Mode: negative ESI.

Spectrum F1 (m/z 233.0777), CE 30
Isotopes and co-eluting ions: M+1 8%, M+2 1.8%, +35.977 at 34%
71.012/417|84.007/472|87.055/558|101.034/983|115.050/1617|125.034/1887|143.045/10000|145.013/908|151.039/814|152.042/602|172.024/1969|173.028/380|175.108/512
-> [M-H]- of C8H14N2O6; best candidate, uncertain: O=CNCC(=O)NC1OC(CO)C(O)C1O. (p = 0.51). Retention time: 1.7 min.
Annotated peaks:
- 71.012: C3H3O2- (loss of C5H10N2O4)
- 84.007: C3H2NO2- (loss of C5H11NO4)
- 87.055: C3H7N2O- (loss of C5H6O5)
- 101.034: C3H5N2O2- (loss of C5H8O4)
- 115.050: C4H7N2O2- (loss of C4H6O4)
- 125.034: C5H5N2O2- (loss of C3H8O4)
- 143.045: C5H7N2O3- (loss of C3H6O3)
- 145.013: C5H5O5- (loss of C3H8N2O)
- 172.024: C6H6NO5- (loss of C2H7NO)
Structure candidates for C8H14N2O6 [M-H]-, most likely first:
- O=CNCC(=O)NC1OC(CO)C(O)C1O, p=0.51
- NC(=O)CN(C=O)C1OC(CO)C(O)C1O, p=0.03
- O=CNCC(=O)NC1OCC(O)C(O)C1O (in silico), p=0.03
- other, p=0.43

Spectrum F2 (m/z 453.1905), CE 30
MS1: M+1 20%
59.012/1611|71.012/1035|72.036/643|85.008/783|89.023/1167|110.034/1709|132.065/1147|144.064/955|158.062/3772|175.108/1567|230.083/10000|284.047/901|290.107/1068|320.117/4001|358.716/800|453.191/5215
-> Fragments with one fitting formula: 132.065 C5H10NO3-, 89.023 C3H5O3-, 71.012 C3H3O2-, 59.012 C2H3O2-. Retention time: 1.7 min.

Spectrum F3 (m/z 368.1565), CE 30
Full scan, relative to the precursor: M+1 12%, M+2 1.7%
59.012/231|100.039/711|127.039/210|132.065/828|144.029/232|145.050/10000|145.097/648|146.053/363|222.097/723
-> Fragments with one fitting formula: 132.065 C5H10NO3-. Retention time: 1.7 min.

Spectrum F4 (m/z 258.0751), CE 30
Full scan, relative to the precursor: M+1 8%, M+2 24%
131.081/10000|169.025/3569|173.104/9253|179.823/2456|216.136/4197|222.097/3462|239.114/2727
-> Neutral losses: HCl to 222.097. Fragments with one fitting formula: 131.081 C5H11N2O2-. Retention time: 1.7 min.

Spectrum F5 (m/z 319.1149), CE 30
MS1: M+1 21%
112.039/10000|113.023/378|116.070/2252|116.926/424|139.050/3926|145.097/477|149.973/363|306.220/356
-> Candidate ion formulas, none certain: C12H19N2O8-, score 0.09. Neutral losses: C6H12O6 to 139.050. Fragments with one fitting formula: 116.070 C5H10NO2-, 112.039 C5H6NO2-. Retention time: 1.8 min.

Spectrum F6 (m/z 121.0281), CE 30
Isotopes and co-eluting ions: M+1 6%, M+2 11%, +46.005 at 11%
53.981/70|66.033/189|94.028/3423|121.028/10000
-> Tentative composition C7H5O2-. Retention time: 1.8 min.

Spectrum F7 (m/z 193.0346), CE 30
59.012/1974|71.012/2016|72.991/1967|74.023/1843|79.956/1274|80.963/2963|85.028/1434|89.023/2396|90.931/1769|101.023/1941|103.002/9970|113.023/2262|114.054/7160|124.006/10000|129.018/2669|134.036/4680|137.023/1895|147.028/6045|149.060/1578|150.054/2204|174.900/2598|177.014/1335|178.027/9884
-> Ion formula C6H9O7-; adduct and structure open. The spectrum may be mixed. Retention time: 2.0 min.

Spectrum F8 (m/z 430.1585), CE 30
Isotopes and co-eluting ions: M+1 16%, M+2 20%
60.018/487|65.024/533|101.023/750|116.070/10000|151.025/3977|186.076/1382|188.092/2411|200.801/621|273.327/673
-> Candidate ion formulas, none certain: C21H24N3O7-, score 0.11. Fragments with one fitting formula: 116.070 C5H10NO2-, 101.023 C4H5O3-. Retention time: 2.1 min.

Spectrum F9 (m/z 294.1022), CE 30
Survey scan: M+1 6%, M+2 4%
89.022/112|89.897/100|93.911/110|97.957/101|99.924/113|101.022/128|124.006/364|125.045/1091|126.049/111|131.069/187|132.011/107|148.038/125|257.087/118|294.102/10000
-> Candidate ion formulas, none certain: C11H20NO6S-, score 0.33. Fragments with one fitting formula: 89.022 C3H5O3-. Retention time: 2.1 min.

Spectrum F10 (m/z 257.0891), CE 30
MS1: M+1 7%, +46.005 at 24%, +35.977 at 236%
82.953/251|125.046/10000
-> Tentative composition C9H13N4O5-. (p = 0.62). Retention time: 2.2 min.
Annotated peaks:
- 125.046: C4H5N4O- (loss of C5H8O4)
Structure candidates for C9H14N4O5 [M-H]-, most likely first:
- Acadesine, NC(=O)c1ncn(C2OC(CO)C(O)C2O)c1N, p=0.47
- other, p=0.53

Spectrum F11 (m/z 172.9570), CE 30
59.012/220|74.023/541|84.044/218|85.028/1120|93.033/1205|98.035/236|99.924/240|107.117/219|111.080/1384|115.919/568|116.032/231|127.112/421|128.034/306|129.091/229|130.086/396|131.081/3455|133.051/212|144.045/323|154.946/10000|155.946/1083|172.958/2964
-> Neutral losses: H2O to 154.946. The spectrum may be mixed. Retention time: 2.6 min.

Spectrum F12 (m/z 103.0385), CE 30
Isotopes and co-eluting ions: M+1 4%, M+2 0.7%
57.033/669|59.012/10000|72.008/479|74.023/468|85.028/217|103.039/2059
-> Fragments with one fitting formula: 59.012 C2H3O2-, 57.033 C3H5O-. Retention time: 2.9 min.

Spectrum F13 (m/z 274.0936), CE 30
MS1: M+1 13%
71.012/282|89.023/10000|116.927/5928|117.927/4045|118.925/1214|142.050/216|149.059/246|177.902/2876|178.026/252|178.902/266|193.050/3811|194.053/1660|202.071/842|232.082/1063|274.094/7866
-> Neutral losses: C2H2O to 232.082. Fragments with one fitting formula: 89.023 C3H5O3-. Possible markers: 89.023 (lactate). Retention time: 2.9 min.

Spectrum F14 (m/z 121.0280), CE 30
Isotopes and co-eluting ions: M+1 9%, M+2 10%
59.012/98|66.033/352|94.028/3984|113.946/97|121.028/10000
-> Tentative composition C7H5O2-. Retention time: 3.0 min.

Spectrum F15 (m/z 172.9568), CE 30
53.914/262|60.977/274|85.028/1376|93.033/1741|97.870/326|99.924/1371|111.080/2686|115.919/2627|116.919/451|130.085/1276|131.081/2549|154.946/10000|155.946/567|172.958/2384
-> Neutral losses: H2O to 154.946. The spectrum may be mixed. Retention time: 3.1 min.

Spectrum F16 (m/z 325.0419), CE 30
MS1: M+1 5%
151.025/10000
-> Tentative composition C10H6N8NaO4-. Another ion of the same compound would help confirm this. (p = 0.88). Retention time: 3.1 min.
Annotated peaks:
- 151.025: C5H3N4O2- (loss of C5H3N4NaO2)

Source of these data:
Sample origin: Mus musculus
Mass spectrometer: Thermo Q Exactive Orbitrap
Preparation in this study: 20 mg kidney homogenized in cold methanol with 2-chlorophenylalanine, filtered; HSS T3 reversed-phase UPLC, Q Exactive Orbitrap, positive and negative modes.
Run details: time: day 21 after surgery; method: negative mode; material: kidney; treatment: unilateral ischemia-reperfusion (UIR); strain: C57BL/6
Project: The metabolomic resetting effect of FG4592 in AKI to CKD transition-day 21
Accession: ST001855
